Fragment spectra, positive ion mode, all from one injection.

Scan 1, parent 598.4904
Trace: 83.085; 97.101; 117.091. Minor: 87.044 [C4H7O2+]; 177.112; 371.228 [C16H35O9+]; 581.465. Major: 85.101 [C6H13+]; 133.086. Dominant: 89.060.
Tentatively CCCCCCCCCCCCCCCOCCOCCOCCOCCOCCOCCOCCOCCO or a related isomer (C31H64O9, [M+NH4]+). Class: Organooxygen compounds. tR 451 s.
Candidates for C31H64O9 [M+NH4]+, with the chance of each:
  CCCCCCCCCCCCCCCOCCOCCOCCOCCOCCOCCOCCOCCO, p=0.68
  not listed, p=0.32

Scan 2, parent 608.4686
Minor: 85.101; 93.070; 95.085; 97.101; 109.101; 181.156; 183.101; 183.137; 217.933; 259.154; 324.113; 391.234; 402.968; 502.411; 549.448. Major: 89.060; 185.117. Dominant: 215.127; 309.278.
Small ions: 109.101 C8H13+, 97.101 C7H13+, 95.085 C7H11+, 93.070 C7H9+, 89.060 C4H9O2+, 85.101 C6H13+. Often a marker: 89.060 (polyethylene glycol unit); isomers are possible. No formula scored well. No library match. tR 458 s.

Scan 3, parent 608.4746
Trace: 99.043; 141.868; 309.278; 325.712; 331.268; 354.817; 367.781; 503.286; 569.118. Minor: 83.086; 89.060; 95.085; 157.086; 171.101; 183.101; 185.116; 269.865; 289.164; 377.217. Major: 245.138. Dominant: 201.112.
Small ions: 89.060 C4H9O2+, 83.086 C6H11+. No formula scored well. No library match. tR 464 s.

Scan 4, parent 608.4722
Minor: 81.070 [C6H9+]; 83.086 [C6H11+]; 85.101 [C6H13+]; 89.060; 99.044 [C5H7O2+]; 121.065 [C8H9O+]; 157.086 [C8H13O3+]; 175.112 [C12H15O+]; 185.117 [C10H17O3+]; 275.084; 309.277; 377.216. Major: 183.101 [C10H15O3+]; 245.138 [C12H21O5+]. Dominant: 201.111 [C10H17O4+].
Likely formula C32H62O9 ([M+NH4]+, ion C32H66NO9+). Class: Fatty Acyls. This scan alone may not settle the call. tR 465 s.
Candidates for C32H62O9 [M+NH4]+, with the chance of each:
  CCCCCCCCC=CCCCCCCCC(=O)OCCOCCOCCOCCOCCOCCOCCO (in silico), p=0.17
  not listed, p=0.83

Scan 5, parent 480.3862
Minor: 97.101 [C7H13+]; 114.902; 177.112; 195.122 [C8H19O5+]; 435.367 [C24H51O6+ (loss of CH3NO)]. Major: 85.101 [C6H13+]; 239.148 [C10H23O6+]. Dominant: 89.060; 133.086.
Tentative composition C25H54NO7+. tR 466 s.

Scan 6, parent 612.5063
Trace: 81.070; 83.085; 111.116; 536.480. Minor: 87.044 [C4H7O2+]; 97.101 [C7H13+]; 117.091 [C6H13O2+]; 177.112; 313.308; 371.227 [C16H35O9+]; 595.475 [C32H67O9+ (loss of NH3)]. Major: 85.101 [C6H13+]. Dominant: 89.060; 133.086.
Tentatively CCCCCCCCCCCCCCCCOCCOCCOCCOCCOCCOCCOCCOCCO or a related isomer (C32H66O9, [M+NH4]+). Class: Organooxygen compounds. tR 469 s.
Candidates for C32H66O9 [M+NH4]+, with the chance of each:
  CCCCCCCCCCCCCCCCOCCOCCOCCOCCOCCOCCOCCOCCO, p=0.54
  not listed, p=0.46

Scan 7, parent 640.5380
Trace: 130.972; 193.887. Minor: 83.085 [C6H11+]; 97.101 [C7H13+]; 111.117 [C8H15+]; 117.091 [C6H13O2+]; 304.831; 623.507 [C34H71O9+ (loss of NH3)]. Major: 85.101 [C6H13+]; 133.085; 177.111. Dominant: 89.060.
Tentatively CCCCCCCCCCCCCCCCCCOCCOCCOCCOCCOCCOCCOCCOCCO or a related isomer (C34H70O9, [M+NH4]+). tR 502 s.
Candidates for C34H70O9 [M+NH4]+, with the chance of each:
  CCCCCCCCCCCCCCCCCCOCCOCCOCCOCCOCCOCCOCCOCCO, p=0.62
  not listed, p=0.38

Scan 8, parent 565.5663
Minor: 299.306 [C18H39N2O+]; 327.336 [C20H43N2O+]; 565.566 [C36H73N2O2+ precursor]. Major: 281.295 [C18H37N2+]; 309.326 [C20H41N2+]. Dominant: 282.278 [C18H36NO+]; 310.310 [C20H40NO+].
Likely N-[2-(hexadecanoylamino)ethyl]octadecanamide, CCCCCCCCCCCCCCCCCC(=O)NCCNC(=O)CCCCCCCCCCCCCCC or a close isomer (C36H72N2O2, [M+H]+). Class: Fatty Acyls. tR 519 s.
Candidates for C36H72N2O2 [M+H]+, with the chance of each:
  N-[2-(hexadecanoylamino)ethyl]octadecanamide, CCCCCCCCCCCCCCCCCC(=O)NCCNC(=O)CCCCCCCCCCCCCCC, p=0.73
  not listed, p=0.27

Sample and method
Organism listed for the study: Homo sapiens
Mass spectrometer: Q Exactive
Study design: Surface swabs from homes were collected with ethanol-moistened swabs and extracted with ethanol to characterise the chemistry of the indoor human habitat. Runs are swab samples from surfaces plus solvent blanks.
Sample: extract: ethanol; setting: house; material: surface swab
Title: Homechem LCMS data
